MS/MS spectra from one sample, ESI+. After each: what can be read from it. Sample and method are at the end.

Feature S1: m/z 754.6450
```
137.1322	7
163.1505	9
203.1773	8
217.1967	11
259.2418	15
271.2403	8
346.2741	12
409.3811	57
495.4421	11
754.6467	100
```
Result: Tentative composition C52H84NO2+. Estimated probability 0.56. Elutes at 9.8 min.
Peak formulas, by exact mass: 137.1322 = C10H17+; 217.1967 = C16H25+; 259.2418 = C19H31+; 346.2741 = C22H36NO2+; 409.3811 = C30H49+; 495.4421 = C34H57NO+•; 754.6467 = C52H84NO2+ (precursor)

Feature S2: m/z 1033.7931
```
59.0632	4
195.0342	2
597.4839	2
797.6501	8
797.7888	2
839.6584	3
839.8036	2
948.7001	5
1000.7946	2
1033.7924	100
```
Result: Tentative composition C67H105N2O6+. This ion alone may not settle the call. Estimated probability 0.71. Elutes at 9.9 min.
Peak formulas, by exact mass: 797.6501 = C54H85O4+; 839.6584 = C56H87O5+; 948.7001 = C61H92N2O6+•; 1033.7924 = C67H105N2O6+ (precursor)

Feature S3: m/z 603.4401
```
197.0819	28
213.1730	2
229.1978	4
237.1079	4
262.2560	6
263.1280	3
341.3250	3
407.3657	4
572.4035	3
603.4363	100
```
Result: Neutral losses: CH5N to 572.4035. Formula: undetermined. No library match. Elutes at 10.1 min.

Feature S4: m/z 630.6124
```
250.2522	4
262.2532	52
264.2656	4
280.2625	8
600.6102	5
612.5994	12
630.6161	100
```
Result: Tentatively the lipid Cer 42:2;O2 (C42H81NO3, [M+H-H2O]+). Estimated probability 0.69. Elutes at 10.3 min.
Peak formulas, by exact mass: 250.2522 = C17H32N+; 262.2532 = C18H32N+; 280.2625 = C18H34NO+; 600.6102 = C41H78NO+; 630.6161 = C42H80NO2+ (precursor)

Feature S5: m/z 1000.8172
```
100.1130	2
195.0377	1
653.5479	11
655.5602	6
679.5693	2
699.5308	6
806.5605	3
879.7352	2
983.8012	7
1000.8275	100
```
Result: Neutral losses: NH3 to 983.8012. Fragments with one fitting formula: 100.1130 C6H14N+. Formula: undetermined. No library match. Elutes at 10.5 min.

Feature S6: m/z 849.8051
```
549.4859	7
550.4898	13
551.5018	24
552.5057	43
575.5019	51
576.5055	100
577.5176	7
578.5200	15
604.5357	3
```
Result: Tentative composition C53H105N2O5+. This ion alone may not settle the call. Elutes at 10.5 min.

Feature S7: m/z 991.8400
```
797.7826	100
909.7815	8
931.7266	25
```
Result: Tentative composition C63H111N2O6+. This ion alone may not settle the call. Estimated probability 0.52. Elutes at 10.6 min.
Peak formulas, by exact mass: 909.7815 = C61H101N2O3+

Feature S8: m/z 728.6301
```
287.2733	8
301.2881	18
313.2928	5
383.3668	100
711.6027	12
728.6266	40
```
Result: Formula: undetermined. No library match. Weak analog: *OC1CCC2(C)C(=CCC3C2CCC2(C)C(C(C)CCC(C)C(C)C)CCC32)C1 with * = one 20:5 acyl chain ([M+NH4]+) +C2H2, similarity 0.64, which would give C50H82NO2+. Elutes at 10.8 min.

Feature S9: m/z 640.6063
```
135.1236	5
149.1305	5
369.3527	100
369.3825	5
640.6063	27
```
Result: Tentatively the lipid CE 16:1 (C43H74O2, [M+NH4]+). Estimated probability 0.53. Elutes at 10.8 min.
Peak formulas, by exact mass: 369.3527 = C27H45+; 640.6063 = C43H78NO2+ (precursor)

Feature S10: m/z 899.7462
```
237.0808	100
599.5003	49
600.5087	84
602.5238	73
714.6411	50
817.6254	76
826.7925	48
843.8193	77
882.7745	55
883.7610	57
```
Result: Ion formula C55H104KO6+; adduct and structure open. This ion alone may not settle the call. Elutes at 10.9 min.

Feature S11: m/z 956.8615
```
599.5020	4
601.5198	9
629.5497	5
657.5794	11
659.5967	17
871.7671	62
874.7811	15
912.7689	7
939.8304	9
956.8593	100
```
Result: Tentative composition C61H114NO6+. Class: Glycerolipids. This scan alone may not settle the call. Estimated probability 0.86. Elutes at 11.0 min.
Peak formulas, by exact mass: 599.5020 = C39H67O4+; 601.5198 = C39H69O4+; 629.5497 = C41H73O4+; 657.5794 = C43H77O4+; 659.5967 = C43H79O4+; 871.7671 = C55H101NO6+•; 874.7811 = C59H102O4+•; 956.8593 = C61H114NO6+ (precursor)

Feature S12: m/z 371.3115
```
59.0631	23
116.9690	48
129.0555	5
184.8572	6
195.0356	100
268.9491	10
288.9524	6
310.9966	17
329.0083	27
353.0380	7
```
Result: Tentative composition C22H43O4+. The call may need more than this one scan. Much of the strong signal is not assigned to this ion. Elutes at 11.7 min.

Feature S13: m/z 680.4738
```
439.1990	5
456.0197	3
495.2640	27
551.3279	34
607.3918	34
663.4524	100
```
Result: [M+NH4]+ of C42H63O4P; probably Tris(2,4-di-tert-butylphenyl)phosphate, CC(C)(C)c1ccc(OP(=O)(Oc2ccc(C(C)(C)C)cc2C(C)(C)C)Oc2ccc(C(C)(C)C)cc2C(C)(C)C)c(C(C)(C)C)c1 or a near isomer. Class: Organic phosphoric acids and derivatives. Estimated probability 0.77. Elutes at 11.8 min.
Peak formulas, by exact mass: 495.2640 = C30H40O4P+; 551.3279 = C34H48O4P+; 607.3918 = C38H56O4P+; 663.4524 = C42H64O4P+
Possible structures for C42H63O4P [M+NH4]+ (probability): Tris(2,4-di-tert-butylphenyl)phosphate, CC(C)(C)c1ccc(OP(=O)(Oc2ccc(C(C)(C)C)cc2C(C)(C)C)Oc2ccc(C(C)(C)C)cc2C(C)(C)C)c(C(C)(C)C)c1 (36%); tris(3,5-ditert-butylphenyl) phosphate, CC(C)(C)c1cc(OP(=O)(Oc2cc(C(C)(C)C)cc(C(C)(C)C)c2)Oc2cc(C(C)(C)C)cc(C(C)(C)C)c2)cc(C(C)(C)C)c1 (4%); not listed (60%)

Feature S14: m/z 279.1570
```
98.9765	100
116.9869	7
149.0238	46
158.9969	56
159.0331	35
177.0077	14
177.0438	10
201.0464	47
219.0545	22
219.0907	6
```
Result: Likely calcium adduct ion: CaC10H27N2O4+. Estimated probability 0.73. Elutes at 14.0 min.

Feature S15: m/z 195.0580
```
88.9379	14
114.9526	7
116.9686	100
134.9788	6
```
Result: Reads as inorganic or metal-containing ion. Estimated probability 0.80. Elutes at 14.7 min.

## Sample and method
Species: Mus musculus
Health: diabetic
Genotype: db/db diabetic
Method: positive ion mode
Material: Kidney
Dataset: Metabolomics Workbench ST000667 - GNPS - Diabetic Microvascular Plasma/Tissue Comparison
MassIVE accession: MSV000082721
